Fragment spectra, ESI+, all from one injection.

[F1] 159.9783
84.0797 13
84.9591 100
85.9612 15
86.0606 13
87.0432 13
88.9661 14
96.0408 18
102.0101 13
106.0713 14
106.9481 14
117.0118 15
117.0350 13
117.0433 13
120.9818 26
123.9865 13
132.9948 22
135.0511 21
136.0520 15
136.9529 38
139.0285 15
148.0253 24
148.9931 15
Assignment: No annotation. RT = 35 s

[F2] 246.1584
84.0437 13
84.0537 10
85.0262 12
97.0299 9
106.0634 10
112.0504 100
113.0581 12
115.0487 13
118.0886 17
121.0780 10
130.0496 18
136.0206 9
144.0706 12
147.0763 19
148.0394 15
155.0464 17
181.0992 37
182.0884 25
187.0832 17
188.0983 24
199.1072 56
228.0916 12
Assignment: Precursor loses C3H9N to 187.0832. RT = 77 s

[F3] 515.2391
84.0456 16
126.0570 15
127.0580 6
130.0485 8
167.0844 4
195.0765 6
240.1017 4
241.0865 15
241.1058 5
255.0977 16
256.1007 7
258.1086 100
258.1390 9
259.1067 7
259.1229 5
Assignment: By mass alone: 126.0570 C6H8NO2+, 84.0456 C4H6NO+. RT = 102 s
